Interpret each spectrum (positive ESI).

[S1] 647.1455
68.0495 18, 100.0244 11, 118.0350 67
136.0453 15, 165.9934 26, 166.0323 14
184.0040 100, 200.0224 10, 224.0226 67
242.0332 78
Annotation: Tentatively Acetaminophen mercapturate, CC(=O)Nc1ccc(O)c(SCC(NC(C)=O)C(=O)O)c1 (C13H16N2O5S, [2M+Na]+). Class: Carboxylic acids and derivatives. This ion alone may not settle the call. Estimated probability 0.65. CE 80.
Annotated peaks: m/z 68.0495 C4H6N+; m/z 165.9934 C5H5NNaO2S+; m/z 166.0323 C8H8NOS+

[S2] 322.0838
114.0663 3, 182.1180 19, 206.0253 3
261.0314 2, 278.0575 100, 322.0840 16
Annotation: Tentatively Imipenem, CC(O)C1C(=O)N2C(C(=O)O)=C(SCCNC=N)CC12 (C12H17N3O4S, [M+Na]+). Estimated probability 0.65. CE 25.
Annotated peaks: m/z 182.1180 C10H16NO2+ (loss of C2HN2NaO2S); m/z 278.0575 C10H13N3NaO3S+ (loss of C2H4O); m/z 322.0840 precursor
Ranked candidates for C12H17N3O4S [M+Na]+: Imipenem, CC(O)C1C(=O)N2C(C(=O)O)=C(SCCNC=N)CC12: 65%; not listed: 35%

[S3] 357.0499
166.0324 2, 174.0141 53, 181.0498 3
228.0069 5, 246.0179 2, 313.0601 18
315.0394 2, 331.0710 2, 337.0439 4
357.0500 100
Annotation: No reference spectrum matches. Candidate ion formulas, none certain: C12H13N4O7S+ (score 0.14, explains 68%). Losses from the precursor: CO2 to 313.0601. CE 20.

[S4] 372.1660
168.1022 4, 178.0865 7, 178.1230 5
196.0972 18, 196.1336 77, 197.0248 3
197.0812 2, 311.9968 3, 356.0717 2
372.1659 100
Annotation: Tentative composition C17H26NO8+. Estimated probability 0.69. CE 15.
Annotated peaks: m/z 168.1022 C9H14NO2+; m/z 178.0865 C10H12NO2+ (loss of C7H14O6); m/z 178.1230 C11H16NO+ (loss of C6H10O7); m/z 196.0972 C10H14NO3+ (loss of C7H12O5); m/z 196.1336 C11H18NO2+ (loss of C6H8O6); m/z 372.1659 precursor

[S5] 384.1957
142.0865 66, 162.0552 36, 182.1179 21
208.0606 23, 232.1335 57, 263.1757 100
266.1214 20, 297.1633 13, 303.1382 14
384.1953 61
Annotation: Ion C18H30N3O4S+, likely [M+H]+ of C18H29N3O4S; structure open. Estimated probability 0.85. CE 30.
Annotated peaks: m/z 142.0865 C7H12NO2+; m/z 162.0552 C9H8NO2+; m/z 182.1179 C10H16NO2+; m/z 208.0606 C10H10NO4+ (loss of C8H20N2S); m/z 232.1335 C14H18NO2+ (loss of C4H12N2O2S); m/z 263.1757 C15H23N2O2+ (loss of C3H7NO2S); m/z 266.1214 C14H20NO2S+ (loss of C4H10N2O2); m/z 297.1633 C15H25N2O2S+ (loss of C3H5NO2); m/z 303.1382 C13H23N2O4S+ (loss of C5H7N); m/z 384.1953 precursor

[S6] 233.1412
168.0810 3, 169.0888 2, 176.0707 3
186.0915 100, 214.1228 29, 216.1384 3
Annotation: Reads as calcium adduct ion (CaC8H23N3O2+). Estimated probability 0.60. CE 50.

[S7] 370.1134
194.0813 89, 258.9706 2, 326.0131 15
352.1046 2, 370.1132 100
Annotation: Ion C16H20NO9+, likely [M+H]+ of C16H19NO9; structure open. Estimated probability 0.82. CE 10.
Annotated peaks: m/z 194.0813 C10H12NO3+ (loss of C6H8O6); m/z 370.1132 precursor

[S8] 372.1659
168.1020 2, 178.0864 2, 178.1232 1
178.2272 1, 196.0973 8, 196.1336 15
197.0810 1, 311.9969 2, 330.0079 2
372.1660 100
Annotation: Tentative composition C17H26NO8+. Estimated probability 0.69. CE 10.
Annotated peaks: m/z 168.1020 C9H14NO2+; m/z 178.0864 C10H12NO2+ (loss of C7H14O6); m/z 178.1232 C11H16NO+ (loss of C6H10O7); m/z 196.0973 C10H14NO3+ (loss of C7H12O5); m/z 196.1336 C11H18NO2+ (loss of C6H8O6); m/z 197.0810 C10H13O4+ (loss of C7H13NO4); m/z 372.1660 precursor

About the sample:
Study organism: Homo sapiens
Dataset: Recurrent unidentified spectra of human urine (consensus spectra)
